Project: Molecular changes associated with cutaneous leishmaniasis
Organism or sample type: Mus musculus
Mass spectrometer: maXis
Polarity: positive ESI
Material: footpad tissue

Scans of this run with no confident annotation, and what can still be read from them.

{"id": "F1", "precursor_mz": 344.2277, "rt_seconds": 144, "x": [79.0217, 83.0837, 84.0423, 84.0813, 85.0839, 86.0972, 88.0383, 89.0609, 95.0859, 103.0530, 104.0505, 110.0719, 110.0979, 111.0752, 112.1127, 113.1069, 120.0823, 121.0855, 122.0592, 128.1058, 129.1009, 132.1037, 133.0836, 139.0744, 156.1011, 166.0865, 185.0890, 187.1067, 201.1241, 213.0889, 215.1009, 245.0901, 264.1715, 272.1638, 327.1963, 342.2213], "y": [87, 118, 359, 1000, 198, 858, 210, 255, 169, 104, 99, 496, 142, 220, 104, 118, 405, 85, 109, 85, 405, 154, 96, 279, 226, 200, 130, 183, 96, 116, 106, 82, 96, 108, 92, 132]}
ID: Tentative composition C14H34NO8+. This scan alone may not settle the call. Confidence 0.88.
Assigned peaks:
  89.0609 C4H9O2+
  95.0859 C7H11+
  103.0530 C8H7+
  139.0744 C8H11O2+
  156.1011 C8H14NO2+
  166.0865 C9H12NO2+

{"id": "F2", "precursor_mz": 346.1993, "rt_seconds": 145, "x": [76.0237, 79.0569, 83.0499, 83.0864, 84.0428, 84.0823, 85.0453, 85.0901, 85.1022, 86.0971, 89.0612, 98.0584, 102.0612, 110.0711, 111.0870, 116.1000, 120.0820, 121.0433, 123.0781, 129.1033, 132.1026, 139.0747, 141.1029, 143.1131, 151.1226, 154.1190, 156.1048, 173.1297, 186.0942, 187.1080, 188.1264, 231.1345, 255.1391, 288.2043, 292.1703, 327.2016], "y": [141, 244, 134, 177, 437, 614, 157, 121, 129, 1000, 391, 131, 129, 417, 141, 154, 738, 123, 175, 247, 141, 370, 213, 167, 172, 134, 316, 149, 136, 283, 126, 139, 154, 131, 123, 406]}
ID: Tentative composition C15H28N3O6+. The call may need more than this one scan. Confidence 0.54.
Assigned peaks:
  83.0499 C5H7O+
  83.0864 C6H11+
  84.0428 C4H6NO+
  84.0823 C5H10N+
  85.1022 C6H13+
  86.0971 C5H12N+
  89.0612 C4H9O2+
  98.0584 C5H8NO+
  110.0711 C5H8N3+
  120.0820 C8H10N+
  123.0781 C3H11N2O3+
  129.1033 C6H13N2O+
  132.1026 C6H14NO2+
  139.0747 C8H11O2+
  141.1029 C7H13N2O+
  151.1226 C9H15N2+
  173.1297 C8H17N2O2+
  187.1080 C8H15N2O3+
  188.1264 C9H18NO3+
  231.1345 C10H19N2O4+

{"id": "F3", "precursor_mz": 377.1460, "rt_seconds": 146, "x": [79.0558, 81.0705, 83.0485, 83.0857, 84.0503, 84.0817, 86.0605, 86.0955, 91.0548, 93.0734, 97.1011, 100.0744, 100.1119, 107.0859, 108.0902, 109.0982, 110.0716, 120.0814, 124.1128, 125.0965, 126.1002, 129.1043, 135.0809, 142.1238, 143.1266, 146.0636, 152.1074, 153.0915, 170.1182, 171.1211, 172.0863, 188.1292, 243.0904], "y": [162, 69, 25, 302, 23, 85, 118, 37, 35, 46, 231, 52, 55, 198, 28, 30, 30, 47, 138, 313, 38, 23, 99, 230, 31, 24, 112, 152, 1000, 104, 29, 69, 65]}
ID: Tentatively Riboflavin, Cc1cc2nc3c(=O)[nH]c(=O)nc-3n(CC(O)C(O)C(O)CO)c2cc1C (C17H20N4O6, [M+H]+). This scan alone may not settle the call. Confidence 0.54.
Assigned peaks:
  79.0558 C6H7+
  81.0705 C6H9+
  83.0857 C6H11+
  84.0817 C5H10N+
  86.0605 C4H8NO+
  97.1011 C7H13+
  100.1119 C6H14N+
  107.0859 C8H11+
  120.0814 C8H10N+
  124.1128 C8H14N+
  125.0965 C8H13O+
  135.0809 C9H11O+
  142.1238 C8H16NO+
  152.1074 C9H14NO+
  153.0915 C9H13O2+
  170.1182 C9H16NO2+
  243.0904 C12H11N4O2+
Candidates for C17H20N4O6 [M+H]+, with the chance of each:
  Riboflavin, Cc1cc2nc3c(=O)[nH]c(=O)nc-3n(CC(O)C(O)C(O)CO)c2cc1C 0.54
  Cc1ccc2c(nc3c(=O)[nH]c(=O)nc-3n2CC(O)C(O)C(O)CO)c1C 0.07
  something else 0.39

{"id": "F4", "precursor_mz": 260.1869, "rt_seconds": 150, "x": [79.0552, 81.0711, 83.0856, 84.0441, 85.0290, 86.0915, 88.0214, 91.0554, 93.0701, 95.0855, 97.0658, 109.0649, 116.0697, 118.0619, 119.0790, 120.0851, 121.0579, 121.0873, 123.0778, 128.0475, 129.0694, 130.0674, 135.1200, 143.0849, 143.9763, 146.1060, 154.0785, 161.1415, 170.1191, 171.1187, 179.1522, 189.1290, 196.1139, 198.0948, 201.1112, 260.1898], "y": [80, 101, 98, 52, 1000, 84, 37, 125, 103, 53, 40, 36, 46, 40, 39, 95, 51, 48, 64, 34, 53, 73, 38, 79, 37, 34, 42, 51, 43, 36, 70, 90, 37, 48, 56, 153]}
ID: Tentative composition C13H26NO4+. Confidence 0.60.
Assigned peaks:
  79.0552 C6H7+
  81.0711 C6H9+
  83.0856 C6H11+
  84.0441 C4H6NO+
  85.0290 C4H5O2+
  91.0554 C7H7+
  93.0701 C7H9+
  95.0855 C7H11+
  116.0697 C5H10NO2+
  121.0873 C5H13O3+
  129.0694 C10H9+
  143.0849 C11H11+
  170.1191 C9H16NO2+ (C4H10O2 lost)
  189.1290 C13H17O+ (H9NO3 lost)
  201.1112 C10H17O4+ (C3H9N lost)

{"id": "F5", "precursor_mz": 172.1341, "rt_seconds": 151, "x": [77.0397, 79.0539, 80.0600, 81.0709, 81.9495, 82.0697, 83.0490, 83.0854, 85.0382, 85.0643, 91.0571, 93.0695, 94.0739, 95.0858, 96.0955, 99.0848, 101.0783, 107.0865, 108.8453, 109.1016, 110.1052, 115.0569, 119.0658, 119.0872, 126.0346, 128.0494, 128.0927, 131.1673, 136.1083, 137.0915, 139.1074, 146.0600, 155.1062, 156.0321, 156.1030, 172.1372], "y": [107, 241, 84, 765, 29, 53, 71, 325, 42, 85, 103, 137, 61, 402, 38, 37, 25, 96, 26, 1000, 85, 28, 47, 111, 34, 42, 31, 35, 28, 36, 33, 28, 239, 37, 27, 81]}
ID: Likely formula C9H14O2 ([M+NH4]+, ion C9H18NO2+). This scan alone may not settle the call. Confidence 0.89.
Assigned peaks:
  77.0397 C6H5+ (C3H13NO2 lost)
  79.0539 C6H7+ (C3H11NO2 lost)
  81.0709 C6H9+ (C3H9NO2 lost)
  83.0490 C5H7O+ (C4H11NO lost)
  83.0854 C6H11+ (C3H7NO2 lost)
  85.0643 C5H9O+ (C4H9NO lost)
  93.0695 C7H9+ (C2H9NO2 lost)
  95.0858 C7H11+ (C2H7NO2 lost)
  107.0865 C8H11+ (CH7NO2 lost)
  109.1016 C8H13+ (CH5NO2 lost)
  119.0872 C9H11+ (2 H2O + NH3 lost)
  155.1062 C9H15O2+ (NH3 lost)

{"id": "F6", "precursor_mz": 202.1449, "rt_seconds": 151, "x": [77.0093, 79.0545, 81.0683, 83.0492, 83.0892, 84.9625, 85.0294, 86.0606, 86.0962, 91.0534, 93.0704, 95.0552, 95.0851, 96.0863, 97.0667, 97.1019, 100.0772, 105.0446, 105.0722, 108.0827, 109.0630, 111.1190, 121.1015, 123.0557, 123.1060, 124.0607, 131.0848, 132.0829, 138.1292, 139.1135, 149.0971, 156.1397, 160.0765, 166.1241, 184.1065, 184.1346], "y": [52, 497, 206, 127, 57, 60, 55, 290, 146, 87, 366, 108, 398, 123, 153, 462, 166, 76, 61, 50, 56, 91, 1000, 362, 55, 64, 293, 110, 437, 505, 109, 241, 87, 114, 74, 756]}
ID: Ion formula C10H20NO3+; adduct and structure open. Likely class: Fatty Acyls. This scan alone may not settle the call. Confidence 0.95.
Assigned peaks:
  79.0545 C6H7+
  81.0683 C6H9+
  83.0492 C5H7O+
  85.0294 C4H5O2+
  86.0606 C4H8NO+
  86.0962 C5H12N+
  91.0534 C7H7+
  93.0704 C7H9+
  95.0851 C7H11+
  97.0667 C6H9O+
  97.1019 C7H13+
  100.0772 C5H10NO+
  108.0827 C7H10N+ (C3H10O3 lost)
  121.1015 C9H13+ (CH7NO3 lost)
  131.0848 C10H11+ (H9NO3 lost)
  132.0829 C9H10N+ (CH10O3 lost)
  138.1292 C9H16N+ (CH2O2 + H2O lost)
  139.1135 C9H15O+ (CH5NO2 lost)
  149.0971 C10H13O+ (2 H2O + NH3 lost)
  156.1397 C9H18NO+ (CH2O2 lost)
  166.1241 C10H16NO+ (2 H2O lost)
  184.1346 C10H18NO2+ (H2O lost)

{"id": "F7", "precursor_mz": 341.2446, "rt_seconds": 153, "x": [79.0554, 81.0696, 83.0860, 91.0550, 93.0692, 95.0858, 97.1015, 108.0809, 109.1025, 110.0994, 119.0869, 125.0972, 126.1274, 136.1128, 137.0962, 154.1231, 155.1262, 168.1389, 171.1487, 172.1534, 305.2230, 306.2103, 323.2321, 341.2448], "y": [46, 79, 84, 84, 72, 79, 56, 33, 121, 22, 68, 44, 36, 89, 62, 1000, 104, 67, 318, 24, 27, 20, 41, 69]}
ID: Likely formula C18H32N2O4 ([M+H]+, ion C18H33N2O4+). This scan alone may not settle the call. Confidence 0.81.
Assigned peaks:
  79.0554 C6H7+
  81.0696 C6H9+
  83.0860 C6H11+
  91.0550 C7H7+
  93.0692 C7H9+
  95.0858 C7H11+
  97.1015 C7H13+
  109.1025 C8H13+
  119.0869 C9H11+
  125.0972 C8H13O+
  136.1128 C9H14N+
  137.0962 C9H13O+
  154.1231 C9H16NO+
  168.1389 C10H18NO+
  171.1487 C9H19N2O+
  323.2321 C18H31N2O3+ (H2O lost)
  341.2448 C18H33N2O4+ (precursor)

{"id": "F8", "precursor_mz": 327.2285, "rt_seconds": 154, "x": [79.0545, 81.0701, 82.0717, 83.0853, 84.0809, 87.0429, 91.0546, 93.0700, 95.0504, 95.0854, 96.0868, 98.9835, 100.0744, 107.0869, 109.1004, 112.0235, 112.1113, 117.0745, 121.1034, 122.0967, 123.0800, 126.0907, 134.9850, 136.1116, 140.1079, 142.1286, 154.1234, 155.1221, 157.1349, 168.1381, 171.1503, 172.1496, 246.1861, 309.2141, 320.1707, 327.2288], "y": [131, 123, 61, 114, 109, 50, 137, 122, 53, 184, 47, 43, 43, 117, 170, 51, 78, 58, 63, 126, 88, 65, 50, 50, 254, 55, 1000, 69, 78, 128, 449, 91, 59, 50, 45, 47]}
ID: Tentative composition C17H31N2O4+. Confidence 0.77.
Assigned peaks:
  79.0545 C6H7+
  81.0701 C6H9+
  83.0853 C6H11+
  84.0809 C5H10N+
  87.0429 C4H7O2+
  91.0546 C7H7+
  93.0700 C7H9+
  95.0504 C6H7O+
  95.0854 C7H11+
  100.0744 C5H10NO+
  107.0869 C8H11+
  109.1004 C8H13+
  112.1113 C7H14N+
  122.0967 C8H12N+
  123.0800 C8H11O+
  126.0907 C7H12NO+
  136.1116 C9H14N+
  140.1079 C8H14NO+
  154.1234 C9H16NO+
  157.1349 C8H17N2O+
  168.1381 C10H18NO+
  171.1503 C9H19N2O+
  246.1861 C16H24NO+ (CH7NO3 lost)
  309.2141 C17H29N2O3+ (H2O lost)
  327.2288 C17H31N2O4+ (precursor)

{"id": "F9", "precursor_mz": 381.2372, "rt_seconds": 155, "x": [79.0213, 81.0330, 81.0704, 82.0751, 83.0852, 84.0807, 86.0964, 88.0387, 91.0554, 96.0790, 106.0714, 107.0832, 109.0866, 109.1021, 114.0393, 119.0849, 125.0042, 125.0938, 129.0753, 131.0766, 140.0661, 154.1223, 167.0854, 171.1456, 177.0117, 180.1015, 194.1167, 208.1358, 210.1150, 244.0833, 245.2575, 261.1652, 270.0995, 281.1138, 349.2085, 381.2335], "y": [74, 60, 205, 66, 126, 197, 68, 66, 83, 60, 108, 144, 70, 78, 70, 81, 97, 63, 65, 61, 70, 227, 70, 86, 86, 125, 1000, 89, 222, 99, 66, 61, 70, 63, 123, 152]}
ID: Neutral losses: CH4O to 349.2085. Small ions: 109.1021 C8H13+, 88.0387 C3H6NO2+, 86.0964 C5H12N+, 84.0807 C5H10N+, 83.0852 C6H11+.

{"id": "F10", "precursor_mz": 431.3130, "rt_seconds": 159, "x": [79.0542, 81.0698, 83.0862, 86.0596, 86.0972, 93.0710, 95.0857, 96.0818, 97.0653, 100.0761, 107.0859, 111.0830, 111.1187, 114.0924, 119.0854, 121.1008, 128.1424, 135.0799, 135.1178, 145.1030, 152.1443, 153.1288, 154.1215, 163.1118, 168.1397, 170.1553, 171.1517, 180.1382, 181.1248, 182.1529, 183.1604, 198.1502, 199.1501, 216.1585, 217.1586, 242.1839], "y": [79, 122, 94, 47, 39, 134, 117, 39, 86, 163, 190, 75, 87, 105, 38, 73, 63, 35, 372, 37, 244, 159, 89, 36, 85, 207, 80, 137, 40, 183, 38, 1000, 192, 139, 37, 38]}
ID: Tentative composition C22H43N2O6+. Confidence 0.87.
Assigned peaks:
  79.0542 C6H7+
  81.0698 C6H9+
  83.0862 C6H11+
  86.0596 C4H8NO+
  93.0710 C7H9+
  95.0857 C7H11+
  97.0653 C6H9O+
  100.0761 C5H10NO+
  107.0859 C8H11+
  111.1187 C8H15+
  114.0924 C6H12NO+
  121.1008 C9H13+
  128.1424 C8H18N+
  135.1178 C10H15+
  152.1443 C10H18N+
  153.1288 C10H17O+
  154.1215 C9H16NO+
  168.1397 C10H18NO+
  170.1553 C10H20NO+
  180.1382 C11H18NO+
  181.1248 C11H17O2+
  182.1529 C11H20NO+
  198.1502 C11H20NO2+
  199.1501 C15H19+
  216.1585 C11H22NO3+

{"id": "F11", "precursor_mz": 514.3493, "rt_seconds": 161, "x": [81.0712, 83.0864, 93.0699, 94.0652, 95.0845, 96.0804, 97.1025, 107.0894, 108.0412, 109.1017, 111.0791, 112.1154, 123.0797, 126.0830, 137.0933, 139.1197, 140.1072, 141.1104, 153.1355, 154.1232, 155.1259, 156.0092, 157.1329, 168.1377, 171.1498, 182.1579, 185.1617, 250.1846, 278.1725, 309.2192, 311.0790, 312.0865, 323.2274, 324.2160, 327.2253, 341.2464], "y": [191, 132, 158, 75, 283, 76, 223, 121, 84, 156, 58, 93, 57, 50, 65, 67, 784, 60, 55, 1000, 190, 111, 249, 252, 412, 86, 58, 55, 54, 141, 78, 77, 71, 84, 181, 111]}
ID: Tentative formulas, best first: C26H48N3O7+ (score 0.09, explains 85%). Small ions: 97.1025 C7H13+, 83.0864 C6H11+, 81.0712 C6H9+.

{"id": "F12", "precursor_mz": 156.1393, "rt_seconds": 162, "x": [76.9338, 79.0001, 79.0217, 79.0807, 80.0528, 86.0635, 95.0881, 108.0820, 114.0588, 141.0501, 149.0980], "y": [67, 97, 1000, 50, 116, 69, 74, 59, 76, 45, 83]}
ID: Ion formula C9H18NO+; adduct and structure open. This scan alone may not settle the call. Much of the strong signal is not assigned to this ion.

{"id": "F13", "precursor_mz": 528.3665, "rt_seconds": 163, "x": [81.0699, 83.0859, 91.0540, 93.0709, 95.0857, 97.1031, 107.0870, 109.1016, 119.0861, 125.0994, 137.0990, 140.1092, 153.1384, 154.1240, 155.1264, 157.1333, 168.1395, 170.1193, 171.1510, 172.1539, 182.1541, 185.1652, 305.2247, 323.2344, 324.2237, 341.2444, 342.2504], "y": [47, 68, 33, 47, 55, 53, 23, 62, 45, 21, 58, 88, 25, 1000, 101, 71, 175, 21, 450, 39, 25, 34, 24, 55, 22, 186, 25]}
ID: Small ions: 97.1031 C7H13+, 83.0859 C6H11+.

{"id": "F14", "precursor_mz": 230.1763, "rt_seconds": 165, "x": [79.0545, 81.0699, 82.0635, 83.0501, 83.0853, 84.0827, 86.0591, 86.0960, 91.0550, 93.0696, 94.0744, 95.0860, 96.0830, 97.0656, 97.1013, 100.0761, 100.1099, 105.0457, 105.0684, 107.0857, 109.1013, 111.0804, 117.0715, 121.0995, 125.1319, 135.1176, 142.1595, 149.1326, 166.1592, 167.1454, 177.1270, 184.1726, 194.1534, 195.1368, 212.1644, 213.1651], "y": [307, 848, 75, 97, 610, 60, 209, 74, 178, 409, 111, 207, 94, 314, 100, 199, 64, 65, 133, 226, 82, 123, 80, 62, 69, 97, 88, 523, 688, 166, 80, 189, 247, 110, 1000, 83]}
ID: Likely formula C12H23NO3 ([M+H]+, ion C12H24NO3+). This scan alone may not settle the call. Confidence 0.92.
Assigned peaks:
  79.0545 C6H7+
  81.0699 C6H9+
  82.0635 C5H8N+
  83.0501 C5H7O+
  83.0853 C6H11+
  84.0827 C5H10N+
  86.0591 C4H8NO+
  86.0960 C5H12N+
  91.0550 C7H7+
  93.0696 C7H9+
  95.0860 C7H11+
  97.0656 C6H9O+
  97.1013 C7H13+
  100.0761 C5H10NO+
  105.0684 C8H9+
  107.0857 C8H11+
  109.1013 C8H13+
  111.0804 C7H11O+
  117.0715 C9H9+
  125.1319 C9H17+
  135.1176 C10H15+ (C2H9NO3 lost)
  142.1595 C9H20N+ (C3H4O3 lost)
  149.1326 C11H17+ (CH7NO3 lost)
  166.1592 C11H20N+ (CH2O2 + H2O lost)
  177.1270 C12H17O+ (2 H2O + NH3 lost)
  194.1534 C12H20NO+ (2 H2O lost)
  195.1368 C12H19O2+ (H2O + NH3 lost)
  212.1644 C12H22NO2+ (H2O lost)
Candidates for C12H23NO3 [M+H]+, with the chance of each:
  12-amino-12-oxododecanoic acid, NC(=O)CCCCCCCCCCC(=O)O (in silico) 0.19
  something else 0.81

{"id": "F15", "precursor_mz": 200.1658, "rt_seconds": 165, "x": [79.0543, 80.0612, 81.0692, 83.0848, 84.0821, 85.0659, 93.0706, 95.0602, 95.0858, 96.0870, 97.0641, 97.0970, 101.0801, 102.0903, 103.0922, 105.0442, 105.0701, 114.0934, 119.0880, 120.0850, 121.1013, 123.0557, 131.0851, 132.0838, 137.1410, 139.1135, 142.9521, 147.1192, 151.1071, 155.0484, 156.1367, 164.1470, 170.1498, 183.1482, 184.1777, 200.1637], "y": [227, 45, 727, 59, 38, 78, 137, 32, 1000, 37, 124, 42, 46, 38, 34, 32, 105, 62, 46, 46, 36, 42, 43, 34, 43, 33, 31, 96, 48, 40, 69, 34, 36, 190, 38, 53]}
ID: Tentative composition C11H22NO2+. Confidence 0.85.
Assigned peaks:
  79.0543 C6H7+
  81.0692 C6H9+
  83.0848 C6H11+
  85.0659 C5H9O+
  93.0706 C7H9+
  95.0858 C7H11+
  97.0641 C6H9O+
  105.0701 C8H9+ (C3H13NO2 lost)
  114.0934 C6H12NO+ (C5H10O lost)
  156.1367 C9H18NO+ (C2H4O lost)
  200.1637 C11H22NO2+ (precursor)
